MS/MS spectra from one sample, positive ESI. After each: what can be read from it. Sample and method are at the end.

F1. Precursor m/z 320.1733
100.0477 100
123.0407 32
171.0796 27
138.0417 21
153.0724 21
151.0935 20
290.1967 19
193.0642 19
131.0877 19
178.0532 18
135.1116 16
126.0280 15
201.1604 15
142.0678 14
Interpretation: Unknown. Retention time: 2193 s.

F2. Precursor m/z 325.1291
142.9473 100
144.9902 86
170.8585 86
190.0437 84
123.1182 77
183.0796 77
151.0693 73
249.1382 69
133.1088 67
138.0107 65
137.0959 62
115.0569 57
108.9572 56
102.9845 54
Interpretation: No confident match or formula. Retention time: 2181 s.

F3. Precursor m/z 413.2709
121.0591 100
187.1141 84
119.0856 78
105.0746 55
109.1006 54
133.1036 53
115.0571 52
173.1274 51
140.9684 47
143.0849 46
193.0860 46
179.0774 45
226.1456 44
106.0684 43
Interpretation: Best ion formula, uncertain: C26H37O4+. Some main peaks are unassigned, so the spectrum may be mixed. Retention time: 2153 s.

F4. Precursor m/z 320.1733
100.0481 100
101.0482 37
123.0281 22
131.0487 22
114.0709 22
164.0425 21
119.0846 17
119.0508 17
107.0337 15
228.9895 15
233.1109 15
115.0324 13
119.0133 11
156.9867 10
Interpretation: No confident match or formula. Retention time: 2170 s.

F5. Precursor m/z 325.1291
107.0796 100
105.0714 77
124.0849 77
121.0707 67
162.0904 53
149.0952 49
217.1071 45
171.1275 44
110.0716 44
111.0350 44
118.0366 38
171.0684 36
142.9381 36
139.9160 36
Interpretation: Losses from the precursor: C6H8O6 to 149.0952. By mass alone: 110.0716 C5H8N3+. Retention time: 2195 s.

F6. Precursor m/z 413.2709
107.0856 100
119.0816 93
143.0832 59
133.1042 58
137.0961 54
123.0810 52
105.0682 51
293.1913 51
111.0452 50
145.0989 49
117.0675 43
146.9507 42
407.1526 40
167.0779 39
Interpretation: Best ion formula, uncertain: C26H37O4+. Some main peaks are unassigned, so the spectrum may be mixed. Retention time: 2147 s.

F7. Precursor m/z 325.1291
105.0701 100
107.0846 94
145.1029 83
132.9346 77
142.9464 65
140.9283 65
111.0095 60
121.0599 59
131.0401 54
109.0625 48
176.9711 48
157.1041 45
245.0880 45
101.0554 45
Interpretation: By mass alone: 105.0701 C8H9+. Retention time: 2201 s.

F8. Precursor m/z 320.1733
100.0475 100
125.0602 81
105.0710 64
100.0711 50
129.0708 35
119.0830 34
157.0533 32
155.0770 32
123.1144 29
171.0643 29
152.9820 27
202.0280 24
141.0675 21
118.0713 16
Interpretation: By mass alone: 129.0708 C10H9+, 125.0602 C7H9O2+. Retention time: 2153 s.

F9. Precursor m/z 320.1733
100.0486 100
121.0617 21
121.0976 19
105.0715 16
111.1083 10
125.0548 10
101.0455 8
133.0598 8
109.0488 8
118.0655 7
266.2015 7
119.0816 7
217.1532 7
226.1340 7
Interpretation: By mass alone: 121.0976 C4H13N2O2+, 119.0816 C4H11N2O2+, 118.0655 C8H8N+. Retention time: 2183 s.

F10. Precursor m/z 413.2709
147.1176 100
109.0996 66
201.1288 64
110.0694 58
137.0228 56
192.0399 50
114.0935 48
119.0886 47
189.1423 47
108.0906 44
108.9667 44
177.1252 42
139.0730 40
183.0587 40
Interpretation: Best ion formula, uncertain: C26H37O4+. Some main peaks are unassigned, so the spectrum may be mixed. Retention time: 2165 s.

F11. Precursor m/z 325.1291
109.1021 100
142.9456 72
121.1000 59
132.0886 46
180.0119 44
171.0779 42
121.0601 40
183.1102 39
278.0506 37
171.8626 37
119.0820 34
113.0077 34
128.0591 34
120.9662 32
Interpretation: By mass alone: 119.0820 C4H11N2O2+. Retention time: 2116 s.

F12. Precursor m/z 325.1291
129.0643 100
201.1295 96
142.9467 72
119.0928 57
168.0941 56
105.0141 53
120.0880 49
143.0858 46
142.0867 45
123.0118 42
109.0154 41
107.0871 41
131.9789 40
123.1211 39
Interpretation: By mass alone: 143.0858 C11H11+, 142.0867 C7H12NO2+. Retention time: 2110 s.

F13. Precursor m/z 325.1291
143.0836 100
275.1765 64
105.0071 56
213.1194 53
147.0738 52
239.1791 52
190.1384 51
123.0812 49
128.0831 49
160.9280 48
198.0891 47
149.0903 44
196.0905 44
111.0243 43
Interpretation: By mass alone: 123.0812 C8H11O+. Retention time: 2132 s.

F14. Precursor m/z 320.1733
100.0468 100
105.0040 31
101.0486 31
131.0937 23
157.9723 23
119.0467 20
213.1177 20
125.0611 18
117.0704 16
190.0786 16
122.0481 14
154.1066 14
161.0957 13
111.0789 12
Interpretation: By mass alone: 117.0704 C9H9+. Retention time: 2164 s.

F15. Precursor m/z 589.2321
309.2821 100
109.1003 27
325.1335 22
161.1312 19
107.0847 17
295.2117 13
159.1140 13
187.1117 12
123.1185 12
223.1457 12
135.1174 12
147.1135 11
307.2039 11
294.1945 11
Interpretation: By mass alone: 147.1135 C6H15N2O2+, 135.1174 C10H15+. Retention time: 2171 s.

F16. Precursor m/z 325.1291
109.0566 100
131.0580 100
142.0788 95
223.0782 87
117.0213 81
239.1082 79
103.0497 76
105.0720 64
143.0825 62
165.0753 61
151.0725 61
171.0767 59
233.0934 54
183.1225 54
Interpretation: By mass alone: 171.0767 C7H11N2O3+, 143.0825 C6H11N2O2+. Retention time: 2126 s.

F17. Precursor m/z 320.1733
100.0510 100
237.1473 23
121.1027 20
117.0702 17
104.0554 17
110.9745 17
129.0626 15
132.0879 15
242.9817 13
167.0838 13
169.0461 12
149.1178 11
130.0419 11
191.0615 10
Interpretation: By mass alone: 149.1178 C7H17O3+, 117.0702 C9H9+, 100.0510 C3H6N3O+. Retention time: 2120 s.

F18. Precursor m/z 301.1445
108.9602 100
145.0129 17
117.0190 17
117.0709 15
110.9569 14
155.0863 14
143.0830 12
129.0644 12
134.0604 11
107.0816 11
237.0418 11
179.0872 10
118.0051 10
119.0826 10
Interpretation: Losses from the precursor: C6H10O4 to 155.0863. By mass alone: 155.0863 C12H11+, 117.0190 C4H5O4+, 107.0816 C3H11N2O2+. Retention time: 2124 s.

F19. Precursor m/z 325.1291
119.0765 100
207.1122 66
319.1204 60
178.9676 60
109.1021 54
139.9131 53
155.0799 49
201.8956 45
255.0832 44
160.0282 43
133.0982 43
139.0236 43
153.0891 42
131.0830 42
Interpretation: By mass alone: 109.1021 C8H13+. Retention time: 2157 s.

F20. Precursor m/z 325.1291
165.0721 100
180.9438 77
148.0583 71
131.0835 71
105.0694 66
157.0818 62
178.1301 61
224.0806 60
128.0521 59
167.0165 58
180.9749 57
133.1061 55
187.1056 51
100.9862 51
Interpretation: Unassigned. Retention time: 2145 s.

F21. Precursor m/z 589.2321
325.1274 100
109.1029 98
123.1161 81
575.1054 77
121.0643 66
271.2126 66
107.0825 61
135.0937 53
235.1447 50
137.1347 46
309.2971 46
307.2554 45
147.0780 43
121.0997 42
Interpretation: Unknown. Retention time: 2148 s.

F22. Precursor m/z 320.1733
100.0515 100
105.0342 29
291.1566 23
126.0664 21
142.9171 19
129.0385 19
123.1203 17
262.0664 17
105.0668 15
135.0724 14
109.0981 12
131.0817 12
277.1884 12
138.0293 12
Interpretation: By mass alone: 131.0817 C5H11N2O2+, 126.0664 C5H8N3O+. Retention time: 2199 s.

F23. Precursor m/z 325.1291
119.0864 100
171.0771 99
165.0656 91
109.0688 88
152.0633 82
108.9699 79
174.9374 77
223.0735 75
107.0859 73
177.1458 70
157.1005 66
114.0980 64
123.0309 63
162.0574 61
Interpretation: By mass alone: 171.0771 C7H11N2O3+, 119.0864 C9H11+, 107.0859 C8H11+. Retention time: 2151 s.

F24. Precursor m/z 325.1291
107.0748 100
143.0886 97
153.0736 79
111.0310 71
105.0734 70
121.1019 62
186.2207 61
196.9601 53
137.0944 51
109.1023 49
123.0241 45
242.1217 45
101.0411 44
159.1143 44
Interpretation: By mass alone: 121.1019 C9H13+. Retention time: 2138 s.

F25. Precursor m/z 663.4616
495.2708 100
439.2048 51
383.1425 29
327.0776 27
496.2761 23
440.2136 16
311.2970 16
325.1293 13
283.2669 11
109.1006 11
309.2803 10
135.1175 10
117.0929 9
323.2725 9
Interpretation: By mass alone: 135.1175 C10H15+. Retention time: 2149 s.

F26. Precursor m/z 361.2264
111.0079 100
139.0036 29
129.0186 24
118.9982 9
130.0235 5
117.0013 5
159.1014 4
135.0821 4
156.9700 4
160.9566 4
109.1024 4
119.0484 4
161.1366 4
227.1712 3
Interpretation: By mass alone: 129.0186 C5H5O4+, 111.0079 C5H3O3+. Retention time: 2124 s.

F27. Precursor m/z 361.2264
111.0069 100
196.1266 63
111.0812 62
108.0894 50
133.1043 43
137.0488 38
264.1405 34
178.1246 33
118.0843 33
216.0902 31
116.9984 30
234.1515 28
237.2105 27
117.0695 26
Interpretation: By mass alone: 111.0812 C7H11O+. Retention time: 2131 s.

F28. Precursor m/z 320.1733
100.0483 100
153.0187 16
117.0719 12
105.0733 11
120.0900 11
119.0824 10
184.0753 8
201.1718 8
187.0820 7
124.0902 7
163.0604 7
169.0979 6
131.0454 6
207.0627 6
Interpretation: By mass alone: 169.0979 C8H13N2O2+, 119.0824 C4H11N2O2+. Retention time: 2206 s.

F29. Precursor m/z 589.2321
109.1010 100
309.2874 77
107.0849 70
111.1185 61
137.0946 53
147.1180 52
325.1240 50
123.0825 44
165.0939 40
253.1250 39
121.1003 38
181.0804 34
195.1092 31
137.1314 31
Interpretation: No annotation. Retention time: 2197 s.

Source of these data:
Listed for the study as a whole: Human, Rat, Mouse, Monkey
MS platform: 6530 QTOF/MS
Run details: time: 4 h; material: liver microsomes
Dataset: sildenafil citrate in vitro metabolism data at human, rat, mouse, monkey, dog microsome
